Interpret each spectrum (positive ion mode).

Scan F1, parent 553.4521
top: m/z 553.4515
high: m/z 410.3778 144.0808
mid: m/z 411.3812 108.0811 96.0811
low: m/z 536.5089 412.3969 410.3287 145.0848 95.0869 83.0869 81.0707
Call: Low-mass fragments fit 144.0808 C10H10N+, 108.0811 C7H10N+, 96.0811 C6H10N+. RT = 445 s

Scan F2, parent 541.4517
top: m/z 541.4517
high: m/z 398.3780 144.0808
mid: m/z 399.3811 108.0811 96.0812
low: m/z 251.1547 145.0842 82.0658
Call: Low-mass fragments fit 144.0808 C10H10N+, 108.0811 C7H10N+, 96.0812 C6H10N+. RT = 446 s

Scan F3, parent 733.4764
top: m/z 621.4849 134.9818 [CH5NaO4P+]
high: m/z 733.4729 [precursor] 623.4973 622.4886 95.0860 [C7H11+] 81.0705 [C6H9+]
mid: m/z 600.5063 599.5035 453.2374 [C22H39NaO6P+] 184.0733 123.1170 [C9H15+] 121.1014 [C9H13+] 109.1015 [C8H13+] 93.0704 [C7H9+] 79.0549 [C6H7+]
Call: Tentatively CCCCCC=CCC=CCCCCCCCC(=O)OCC(COP(=O)(O)OC)OC(=O)CCCCCCCC=CCC=CCCCCC or a related isomer (C40H71O8P, [M+Na]+). This scan alone may not settle the call. (p = 0.58). RT = 444 s.
Candidates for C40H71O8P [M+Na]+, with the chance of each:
CCCCCC=CCC=CCCCCCCCC(=O)OCC(COP(=O)(O)OC)OC(=O)CCCCCCCC=CCC=CCCCCC 58%
CCC=CCC=CCC=CCCCCCCCCCC(=O)OC(COC(=O)CCCCCCCC=CCCCCCC)COP(=O)(O)OC 3%
something else 39%

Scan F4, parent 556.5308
top: m/z 538.5195 [C34H68NO3+] 300.2893 [C18H38NO2+] 282.2788 [C18H36NO+] 264.2683 [C18H34N+]
high: m/z 539.5229 318.2995 301.2929 283.2835 256.2634 [C16H34NO+] 95.0860 [C7H11+]
mid: m/z 540.5330 521.5225 520.5074 282.2509 270.2834 265.2779 265.2556 257.2714 252.2684 [C17H34N+] 135.1186 109.1028 97.1026 93.0713 85.1026 83.0869 81.0705 [C6H9+]
Call: Probably Cer 34:0;O3, C34H69NO4, as [M+H]+. (p = 0.79). RT = 444 s

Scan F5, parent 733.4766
top: m/z 621.4850 134.9818 [CH5NaO4P+]
high: m/z 733.4734 [precursor] 623.4977 622.4886 95.0860 [C7H11+] 81.0705 [C6H9+]
mid: m/z 600.5056 599.5037 453.2372 [C22H39NaO6P+] 184.0733 121.1014 [C9H13+] 109.1016 [C8H13+] 93.0704 [C7H9+] 79.0549 [C6H7+]
Call: Tentatively CCCCCC=CCC=CCCCCCCCC(=O)OCC(COP(=O)(O)OC)OC(=O)CCCCCCCC=CCC=CCCCCC or a related isomer (C40H71O8P, [M+Na]+). This scan alone may not settle the call. (p = 0.58). RT = 450 s.
Candidates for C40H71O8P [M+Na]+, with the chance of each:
CCCCCC=CCC=CCCCCCCCC(=O)OCC(COP(=O)(O)OC)OC(=O)CCCCCCCC=CCC=CCCCCC 58%
CCC=CCC=CCC=CCCCCCCCCCC(=O)OC(COC(=O)CCCCCCCC=CCCCCCC)COP(=O)(O)OC 3%
something else 39%

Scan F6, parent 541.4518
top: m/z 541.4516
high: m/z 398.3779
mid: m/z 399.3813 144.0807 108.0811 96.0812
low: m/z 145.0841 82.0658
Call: Low-mass fragments fit 144.0807 C10H10N+, 108.0811 C7H10N+, 96.0812 C6H10N+. RT = 452 s

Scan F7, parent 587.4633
top: m/z 587.4638 [precursor]
mid: m/z 331.2241 [C19H32NaO3+]
low: m/z 570.5212 332.2276 331.1882 [C18H28NaO4+] 314.2719 95.0869
Call: Best ion formula, uncertain: C35H64NaO5+. This scan alone may not settle the call. (p = 0.74). RT = 458 s

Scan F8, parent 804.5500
top: m/z 146.9818 [C2H5NaO4P+]
high: m/z 745.4763 623.4999 622.4885 621.4847 86.0970 [C5H12N+]
mid: m/z 804.5471 [precursor] 747.4918 746.4816 599.5038 522.3420 236.1493 [C10H22NO5+] 109.1027 95.0860 [C7H11+] 93.0714 81.0705 [C6H9+]
Call: Tentatively the lipid PC 36:4 (C44H80NO8P, [M+Na]+). (p = 0.58). RT = 448 s

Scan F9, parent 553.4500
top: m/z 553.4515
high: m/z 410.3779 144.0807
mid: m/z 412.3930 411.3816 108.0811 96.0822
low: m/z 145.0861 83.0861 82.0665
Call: Low-mass fragments fit 144.0807 C10H10N+, 108.0811 C7H10N+, 83.0861 C6H11+. RT = 450 s

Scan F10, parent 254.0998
top: m/z 172.0968 [C8H14NO3+] 87.0446 [C4H7O2+]
mid: m/z 254.0995 [precursor] 194.0790 [C8H13NNaO3+] 186.1124 [C9H16NO3+] 173.1002 101.0601 [C5H9O2+]
Call: [M+Na]+ of C10H17NO5; best candidate, uncertain: 2-[acetyl(2-acetyloxyethyl)amino]ethyl acetate, CC(=O)OCCN(CCOC(C)=O)C(C)=O. Likely class: Carboxylic acids and derivatives. (p = 0.65). RT = 443 s.
Candidates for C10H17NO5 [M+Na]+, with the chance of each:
2-[acetyl(2-acetyloxyethyl)amino]ethyl acetate, CC(=O)OCCN(CCOC(C)=O)C(C)=O 65%
something else 35%

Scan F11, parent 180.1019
top: m/z 180.1018 [precursor] 152.1070 [C9H14NO+]
mid: m/z 153.1105
Call: [M+H]+ of C10H13NO2, probably fusaric acid, CCCCc1ccc(C(=O)O)nc1. (p = 0.76). RT = 453 s.
Candidates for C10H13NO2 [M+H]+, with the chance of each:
fusaric acid, CCCCc1ccc(C(=O)O)nc1 76%
something else 24%

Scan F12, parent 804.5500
top: m/z 146.9817 [C2H5NaO4P+]
high: m/z 745.4759 623.4995 621.4845 236.1489 [C10H22NO5+] 86.0970 [C5H12N+]
mid: m/z 804.5477 [precursor] 747.4932 [C41H73NaO8P+] 746.4771 622.4875 601.5294 599.5168 522.3432 504.3324 109.1016 [C8H13+] 95.0870 81.0705 [C6H9+]
Call: Tentatively the lipid PC 36:4 (C44H80NO8P, [M+Na]+). (p = 0.58). RT = 454 s

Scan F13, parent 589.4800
top: m/z 589.4796 [precursor]
high: m/z 333.2400 [C19H34NaO3+]
low: m/z 514.2213 364.0927 334.2498 317.2127 314.2718 309.3318 289.7151 282.2823 281.2975 268.2679 123.1184 121.1021 [C9H13+] 118.0507 109.1026 97.1023 [C7H13+] 96.0331 95.0870 91.0555 81.0712
Call: Best ion formula, uncertain: C35H66NaO5+. (p = 0.54). RT = 440 s

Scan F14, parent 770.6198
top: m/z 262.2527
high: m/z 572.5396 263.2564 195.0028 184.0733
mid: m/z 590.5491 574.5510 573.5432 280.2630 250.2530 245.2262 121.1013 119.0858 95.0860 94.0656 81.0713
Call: Low-mass fragments fit 121.1013 C9H13+, 95.0860 C7H11+, 94.0656 C6H8N+. RT = 456 s

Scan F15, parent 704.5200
top: m/z 575.5029 [C37H67O4+]
high: m/z 576.5066 95.0860 [C7H11+] 81.0705 [C6H9+]
mid: m/z 577.5106 239.2372 [C16H31O+] 169.0284 160.0780 145.0844 144.0807 123.1171 [C9H15+] 109.1014 [C8H13+] 107.0860 [C8H11+] 97.1015 [C7H13+] 93.0704 [C7H9+] 85.1017 [C6H13+] 83.0861 [C6H11+]
Call: Likely formula C38H71O8P ([M+NH4]+, ion C38H75NO8P+). Likely class: Glycerophospholipids. (p = 0.97). RT = 442 s.
Candidates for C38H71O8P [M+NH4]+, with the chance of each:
CCCCCC=CCC=CCCCCCCCC(=O)OC(COC(=O)CCCCCCCCCCCCCCC)COP(=O)(O)OC 30%
CCCCCC=CCC=CCCCCCCCC(=O)OCC(COP(=O)(O)OC)OC(=O)CCCCCCCCCCCCCCC (in silico) 4%
something else 66%

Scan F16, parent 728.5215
top: m/z 600.5065 599.5031 [C39H67O4+]
high: m/z 601.5164 109.1015 [C8H13+] 95.0860 [C7H11+] 81.0705 [C6H9+]
mid: m/z 337.2730 [C21H37O3+] 263.2366 [C18H31O+] 169.0259 [C4H10O5P+] 161.1323 [C12H17+] 149.1325 [C11H17+] 147.1167 [C11H15+] 137.1342 135.1169 [C10H15+] 133.1012 [C10H13+] 123.1170 [C9H15+] 121.1014 [C9H13+] 119.0856 [C9H11+] 107.0859 [C8H11+] 105.0702 [C8H9+] 97.1016 [C7H13+] 93.0704 [C7H9+] 91.0547 [C7H7+] 83.0861 [C6H11+] 79.0549 [C6H7+]
Call: Likely CCCCCC=CCC=CCCCCCCCC(=O)OCC(COP(=O)(O)OC)OC(=O)CCCCCCCC=CCC=CCCCCC or a close isomer (C40H71O8P, [M+NH4]+). (p = 0.72). RT = 443 s.
Candidates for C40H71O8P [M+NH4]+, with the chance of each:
CCCCCC=CCC=CCCCCCCCC(=O)OCC(COP(=O)(O)OC)OC(=O)CCCCCCCC=CCC=CCCCCC 72%
CCC=CCC=CCC=CCCCCCCCCCC(=O)OC(COC(=O)CCCCCCCC=CCCCCCC)COP(=O)(O)OC 3%
something else 25%

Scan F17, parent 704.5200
top: m/z 576.5066 575.5029 [C37H67O4+]
high: m/z 144.0827 109.1016 [C8H13+] 95.0860 [C7H11+] 81.0705 [C6H9+]
mid: m/z 577.5095 560.4943 169.0260 [C4H10O5P+] 145.0842 135.1167 [C10H15+] 123.1170 [C9H15+] 121.1028 113.0014 107.0860 [C8H11+] 97.1026 93.0704 [C7H9+] 85.1017 [C6H13+] 83.0861 [C6H11+] 79.0556
Call: Tentatively CCCCCC=CCC=CCCCCCCCC(=O)OC(COC(=O)CCCCCCCCCCCCCCC)COP(=O)(O)OC or a related isomer (C38H71O8P, [M+NH4]+). Likely class: Glycerophospholipids. (p = 0.53). RT = 449 s.
Candidates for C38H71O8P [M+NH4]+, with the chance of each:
CCCCCC=CCC=CCCCCCCCC(=O)OC(COC(=O)CCCCCCCCCCCCCCC)COP(=O)(O)OC 53%
CCCCCC=CCC=CCCCCCCCC(=O)OCC(COP(=O)(O)OC)OC(=O)CCCCCCCCCCCCCCC (in silico) 4%
CCCCCC=CCCCCCCCC(=O)OCC(COP(=O)(O)OC)OC(=O)CCCCCCCC=CCCCCCCCCC 3%
something else 40%

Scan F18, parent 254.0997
top: m/z 172.0968 [C8H14NO3+] 87.0446 [C4H7O2+]
mid: m/z 254.0995 [precursor] 194.0788 [C8H13NNaO3+] 186.1123 [C9H16NO3+] 173.1003 101.0602 [C5H9O2+]
Call: [M+Na]+ of C10H17NO5; best candidate, uncertain: 2-[acetyl(2-acetyloxyethyl)amino]ethyl acetate, CC(=O)OCCN(CCOC(C)=O)C(C)=O. Likely class: Carboxylic acids and derivatives. (p = 0.65). RT = 456 s.
Candidates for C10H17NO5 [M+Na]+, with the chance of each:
2-[acetyl(2-acetyloxyethyl)amino]ethyl acetate, CC(=O)OCCN(CCOC(C)=O)C(C)=O 65%
something else 35%

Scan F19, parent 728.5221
top: m/z 600.5068 599.5035 [C39H67O4+]
high: m/z 601.5162 109.1015 [C8H13+] 95.0860 [C7H11+] 93.0704 [C7H9+] 81.0705 [C6H9+]
mid: m/z 337.2745 [C21H37O3+] 263.2367 [C18H31O+] 175.1482 [C13H19+] 169.0261 [C4H10O5P+] 163.1481 [C12H19+] 161.1323 [C12H17+] 149.1324 [C11H17+] 147.1188 137.1325 [C10H17+] 135.1169 [C10H15+] 133.1013 [C10H13+] 123.1170 [C9H15+] 121.1015 [C9H13+] 119.0857 [C9H11+] 113.0003 [CH6O4P+] 107.0859 [C8H11+] 105.0702 [C8H9+] 97.1016 [C7H13+] 91.0547 [C7H7+] 83.0862 [C6H11+] 79.0549 [C6H7+]
Call: Best ion formula, uncertain: C40H75NO8P+. (p = 0.79). RT = 449 s

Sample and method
Species: Zea mays
Acquired on: Q-Exactive
Sample: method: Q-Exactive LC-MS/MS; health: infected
Title: 3D-Maize I
